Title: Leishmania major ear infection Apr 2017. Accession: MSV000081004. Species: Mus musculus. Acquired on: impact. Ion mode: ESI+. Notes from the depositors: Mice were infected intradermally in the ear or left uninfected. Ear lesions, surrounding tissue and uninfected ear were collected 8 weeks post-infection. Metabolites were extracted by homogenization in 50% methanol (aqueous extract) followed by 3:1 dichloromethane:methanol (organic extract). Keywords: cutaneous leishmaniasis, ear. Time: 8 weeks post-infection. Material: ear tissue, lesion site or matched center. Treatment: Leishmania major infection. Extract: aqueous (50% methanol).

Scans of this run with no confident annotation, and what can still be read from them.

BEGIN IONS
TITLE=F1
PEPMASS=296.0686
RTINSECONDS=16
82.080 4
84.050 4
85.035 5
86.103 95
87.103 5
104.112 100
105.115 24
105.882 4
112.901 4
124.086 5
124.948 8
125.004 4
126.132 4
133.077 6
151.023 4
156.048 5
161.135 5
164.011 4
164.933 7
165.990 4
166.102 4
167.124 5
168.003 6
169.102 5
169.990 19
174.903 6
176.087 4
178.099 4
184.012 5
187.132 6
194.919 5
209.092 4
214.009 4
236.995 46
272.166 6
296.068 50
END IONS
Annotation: Losses from the precursor: C3H9N to 236.995.

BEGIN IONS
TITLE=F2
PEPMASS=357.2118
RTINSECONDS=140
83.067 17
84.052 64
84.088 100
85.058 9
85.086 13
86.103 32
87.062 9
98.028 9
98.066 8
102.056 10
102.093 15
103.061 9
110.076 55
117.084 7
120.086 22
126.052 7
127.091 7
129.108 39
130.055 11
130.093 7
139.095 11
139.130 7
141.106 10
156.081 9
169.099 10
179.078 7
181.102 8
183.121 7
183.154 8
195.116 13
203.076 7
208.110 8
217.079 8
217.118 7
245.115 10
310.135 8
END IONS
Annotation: Best ion formula, uncertain: C16H29N4O5+. The call may need more than this one scan. Much of the strong signal is not assigned to this ion.

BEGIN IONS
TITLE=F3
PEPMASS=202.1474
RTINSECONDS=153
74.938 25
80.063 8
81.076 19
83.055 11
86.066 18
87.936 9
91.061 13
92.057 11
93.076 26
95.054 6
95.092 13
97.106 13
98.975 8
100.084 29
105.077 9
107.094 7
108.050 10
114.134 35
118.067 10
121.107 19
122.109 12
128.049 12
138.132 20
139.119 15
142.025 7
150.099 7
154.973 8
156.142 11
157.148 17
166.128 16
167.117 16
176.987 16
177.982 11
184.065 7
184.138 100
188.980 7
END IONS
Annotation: Losses from the precursor: H2O to 184.138, 2 H2O to 166.128, CH2O2 to 156.142, CH2O2 + H2O to 138.132.

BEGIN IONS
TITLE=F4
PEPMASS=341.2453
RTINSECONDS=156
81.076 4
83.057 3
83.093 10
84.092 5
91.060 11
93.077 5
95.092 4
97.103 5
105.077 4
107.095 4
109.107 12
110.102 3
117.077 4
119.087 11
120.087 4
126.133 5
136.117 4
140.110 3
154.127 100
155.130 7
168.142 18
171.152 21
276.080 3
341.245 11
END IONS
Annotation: No confident match or formula.

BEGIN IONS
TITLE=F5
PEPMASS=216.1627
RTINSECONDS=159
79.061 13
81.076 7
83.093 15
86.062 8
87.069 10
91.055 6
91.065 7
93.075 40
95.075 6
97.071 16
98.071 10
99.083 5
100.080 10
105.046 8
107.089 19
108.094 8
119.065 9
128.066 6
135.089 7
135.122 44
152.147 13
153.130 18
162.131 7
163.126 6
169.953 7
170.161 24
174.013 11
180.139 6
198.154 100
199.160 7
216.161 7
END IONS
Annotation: Losses from the precursor: H2O to 198.154, CH2O2 + H2O to 152.147.

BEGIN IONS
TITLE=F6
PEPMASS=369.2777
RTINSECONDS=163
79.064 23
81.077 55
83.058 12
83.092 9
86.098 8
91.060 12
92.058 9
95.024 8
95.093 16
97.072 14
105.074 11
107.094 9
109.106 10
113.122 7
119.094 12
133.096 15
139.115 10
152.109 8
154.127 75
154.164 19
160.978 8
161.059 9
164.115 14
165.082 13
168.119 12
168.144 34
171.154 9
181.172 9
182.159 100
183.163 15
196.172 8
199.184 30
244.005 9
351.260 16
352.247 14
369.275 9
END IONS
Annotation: Unassigned.

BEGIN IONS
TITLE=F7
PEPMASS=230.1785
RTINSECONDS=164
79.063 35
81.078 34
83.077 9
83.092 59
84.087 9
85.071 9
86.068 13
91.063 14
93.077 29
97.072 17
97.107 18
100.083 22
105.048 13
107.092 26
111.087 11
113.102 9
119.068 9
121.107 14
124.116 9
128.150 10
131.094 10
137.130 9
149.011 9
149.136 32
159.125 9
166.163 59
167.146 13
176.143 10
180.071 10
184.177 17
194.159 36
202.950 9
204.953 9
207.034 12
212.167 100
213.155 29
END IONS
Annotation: Losses from the precursor: 2 H2O to 194.159, CH2O2 + H2O to 166.163.

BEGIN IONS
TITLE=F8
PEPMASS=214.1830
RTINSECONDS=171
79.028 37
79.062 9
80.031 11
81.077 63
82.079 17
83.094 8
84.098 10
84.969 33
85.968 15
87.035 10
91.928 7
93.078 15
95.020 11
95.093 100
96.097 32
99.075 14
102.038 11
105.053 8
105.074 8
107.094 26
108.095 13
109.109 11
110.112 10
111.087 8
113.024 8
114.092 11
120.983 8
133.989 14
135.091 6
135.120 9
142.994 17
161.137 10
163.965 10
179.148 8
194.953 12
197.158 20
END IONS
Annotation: Losses from the precursor: NH3 to 197.158.

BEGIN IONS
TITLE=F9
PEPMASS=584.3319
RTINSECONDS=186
81.078 4
84.088 5
86.103 39
91.060 5
103.060 3
104.115 28
125.006 28
184.078 100 C12H10NO+
185.081 8
523.241 6
566.327 10 C30H49NO7P+
567.325 4
584.339 6 precursor
END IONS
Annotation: Probably PC 22:5, C30H50NO8P, as [M+H]+. (p = 0.74)

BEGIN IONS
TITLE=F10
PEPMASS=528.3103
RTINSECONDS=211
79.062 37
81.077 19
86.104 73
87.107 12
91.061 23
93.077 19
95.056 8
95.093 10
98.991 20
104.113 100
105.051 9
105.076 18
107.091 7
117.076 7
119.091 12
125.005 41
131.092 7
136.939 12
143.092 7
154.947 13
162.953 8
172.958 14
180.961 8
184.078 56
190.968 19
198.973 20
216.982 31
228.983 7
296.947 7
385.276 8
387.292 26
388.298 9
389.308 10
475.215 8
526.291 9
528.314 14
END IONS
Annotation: Best ion formula, uncertain: C27H47NO7P+. The call may need more than this one scan. Much of the strong signal is not assigned to this ion.

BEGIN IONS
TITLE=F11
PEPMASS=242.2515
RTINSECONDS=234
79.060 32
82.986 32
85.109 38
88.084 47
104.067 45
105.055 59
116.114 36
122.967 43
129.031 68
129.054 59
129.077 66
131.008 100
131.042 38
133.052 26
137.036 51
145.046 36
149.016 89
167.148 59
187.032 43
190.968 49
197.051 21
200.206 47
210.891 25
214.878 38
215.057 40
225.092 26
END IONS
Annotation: Losses from the precursor: C3H6 to 200.206.

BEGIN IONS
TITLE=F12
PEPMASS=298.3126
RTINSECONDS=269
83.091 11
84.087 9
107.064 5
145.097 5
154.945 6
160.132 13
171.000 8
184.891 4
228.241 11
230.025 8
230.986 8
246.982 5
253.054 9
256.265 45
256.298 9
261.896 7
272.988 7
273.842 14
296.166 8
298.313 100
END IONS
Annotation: Losses from the precursor: C3H6 to 256.265.

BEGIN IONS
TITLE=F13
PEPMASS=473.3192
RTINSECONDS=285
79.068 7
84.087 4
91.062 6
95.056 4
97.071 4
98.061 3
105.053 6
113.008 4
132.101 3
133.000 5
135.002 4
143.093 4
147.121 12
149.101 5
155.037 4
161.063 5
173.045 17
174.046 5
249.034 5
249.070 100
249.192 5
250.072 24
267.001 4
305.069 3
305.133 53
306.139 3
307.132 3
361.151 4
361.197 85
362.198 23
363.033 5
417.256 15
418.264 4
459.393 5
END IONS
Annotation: Likely formula C29H45O3P ([M+H]+, ion C29H46O3P+).

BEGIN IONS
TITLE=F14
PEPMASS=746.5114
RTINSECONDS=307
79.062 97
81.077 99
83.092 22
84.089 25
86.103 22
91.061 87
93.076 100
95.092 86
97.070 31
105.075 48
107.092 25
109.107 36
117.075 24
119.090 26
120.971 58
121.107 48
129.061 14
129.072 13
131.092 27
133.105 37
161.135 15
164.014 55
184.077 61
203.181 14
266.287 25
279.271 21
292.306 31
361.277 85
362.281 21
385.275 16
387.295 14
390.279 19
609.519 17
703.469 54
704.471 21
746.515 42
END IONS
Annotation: Best ion formula, uncertain: C41H74NNaO7P+. This ion alone may not settle the call.

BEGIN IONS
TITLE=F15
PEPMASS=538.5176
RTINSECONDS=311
79.062 7
81.064 3
81.076 4
82.073 15
95.091 4
252.273 15
264.271 100 C18H34N+
265.274 13
282.284 15
283.286 5
520.511 10 C34H66NO2+
END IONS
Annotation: A weak lead: Cer 34:1;O2, C34H67NO3, [M+H]+. A better scan would help confirm this. (p = 0.52)

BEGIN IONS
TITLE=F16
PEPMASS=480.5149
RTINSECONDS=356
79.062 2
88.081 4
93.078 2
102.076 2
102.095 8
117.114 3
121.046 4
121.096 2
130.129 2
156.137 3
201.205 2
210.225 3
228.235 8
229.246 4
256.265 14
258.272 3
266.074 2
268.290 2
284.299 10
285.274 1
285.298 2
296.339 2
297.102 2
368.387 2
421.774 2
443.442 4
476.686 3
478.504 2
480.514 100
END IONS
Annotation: Best ion formula, uncertain: C32H66NO+.

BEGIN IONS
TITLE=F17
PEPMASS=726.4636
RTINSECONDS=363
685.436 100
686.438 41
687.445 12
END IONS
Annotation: Ranked ion formulas (unconfirmed): C35H68NO14+, score 0.59.

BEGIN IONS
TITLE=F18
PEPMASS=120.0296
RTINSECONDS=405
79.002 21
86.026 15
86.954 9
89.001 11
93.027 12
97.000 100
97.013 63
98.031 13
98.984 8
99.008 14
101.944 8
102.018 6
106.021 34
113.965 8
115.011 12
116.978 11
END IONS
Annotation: Unknown.
